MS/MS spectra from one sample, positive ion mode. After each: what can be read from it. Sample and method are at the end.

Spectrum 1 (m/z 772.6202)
m/z=770.6213 | relInt=7
m/z=730.2460 | relInt=9
m/z=718.5287 | relInt=7
m/z=714.9735 | relInt=7
m/z=709.5090 | relInt=9
m/z=592.9891 | relInt=7
m/z=459.1916 | relInt=7
m/z=442.1257 | relInt=7
m/z=397.9741 | relInt=8
m/z=391.2684 | relInt=8
m/z=390.2584 | relInt=7
m/z=385.2624 | relInt=9
m/z=339.2624 | relInt=7
m/z=338.1694 | relInt=8
m/z=337.2631 | relInt=16
m/z=321.2263 | relInt=7
m/z=315.1974 | relInt=8
m/z=314.0901 | relInt=8
m/z=311.3058 | relInt=9
m/z=309.0020 | relInt=7
m/z=292.0743 | relInt=8
m/z=263.0720 | relInt=9
m/z=250.1272 | relInt=8
m/z=207.9799 | relInt=7
m/z=194.9772 | relInt=9
m/z=187.0881 | relInt=7
m/z=185.0528 | relInt=14
m/z=184.0501 | relInt=100
m/z=172.9495 | relInt=7
m/z=169.0753 | relInt=8
m/z=163.0289 | relInt=8
m/z=129.0724 | relInt=9
m/z=124.9692 | relInt=9
m/z=120.9366 | relInt=9
m/z=118.0499 | relInt=10 | assignment=C4H8NO3+
m/z=82.9376 | relInt=9
Call: Tentatively the lipid PC 36:0 (C44H88NO8P, [M+H-H2O]+). RT 5.0 min.

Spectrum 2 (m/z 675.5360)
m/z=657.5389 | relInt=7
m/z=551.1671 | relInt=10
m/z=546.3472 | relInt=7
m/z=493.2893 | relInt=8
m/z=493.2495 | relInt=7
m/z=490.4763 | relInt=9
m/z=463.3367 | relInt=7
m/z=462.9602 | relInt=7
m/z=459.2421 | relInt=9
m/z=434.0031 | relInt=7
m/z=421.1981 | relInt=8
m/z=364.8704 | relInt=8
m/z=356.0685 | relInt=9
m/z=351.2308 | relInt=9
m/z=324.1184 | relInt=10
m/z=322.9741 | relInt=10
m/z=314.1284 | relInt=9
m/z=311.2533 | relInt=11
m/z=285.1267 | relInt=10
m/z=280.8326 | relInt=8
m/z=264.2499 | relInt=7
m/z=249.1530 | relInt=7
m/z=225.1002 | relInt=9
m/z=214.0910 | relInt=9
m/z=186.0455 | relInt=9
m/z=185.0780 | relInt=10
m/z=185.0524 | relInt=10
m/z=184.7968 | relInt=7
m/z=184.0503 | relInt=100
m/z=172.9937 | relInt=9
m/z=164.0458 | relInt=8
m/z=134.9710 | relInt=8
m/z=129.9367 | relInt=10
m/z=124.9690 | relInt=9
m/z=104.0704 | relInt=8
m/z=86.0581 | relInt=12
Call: By mass alone: 104.0704 C4H10NO2+. No formula scored well. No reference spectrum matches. RT 5.2 min.

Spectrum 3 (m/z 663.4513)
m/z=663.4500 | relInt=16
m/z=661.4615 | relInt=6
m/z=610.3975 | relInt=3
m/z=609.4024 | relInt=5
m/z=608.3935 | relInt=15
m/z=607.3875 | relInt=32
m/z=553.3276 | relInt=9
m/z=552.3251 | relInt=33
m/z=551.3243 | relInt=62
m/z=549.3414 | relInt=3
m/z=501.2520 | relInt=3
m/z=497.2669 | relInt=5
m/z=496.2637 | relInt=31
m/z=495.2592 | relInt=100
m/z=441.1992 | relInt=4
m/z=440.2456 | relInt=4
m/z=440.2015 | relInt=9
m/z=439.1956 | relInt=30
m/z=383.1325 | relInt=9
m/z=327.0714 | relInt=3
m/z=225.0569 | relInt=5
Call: Ion formula C42H64O4P+; adduct and structure open. This scan alone may not settle the call. Some main peaks are unassigned, so the spectrum may be mixed. RT 6.9 min.

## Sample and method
Instrument: maXis
Run type: blank
Method: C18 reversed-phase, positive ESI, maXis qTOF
Dataset: Cross Sectional CF Sputum Samples
Accession: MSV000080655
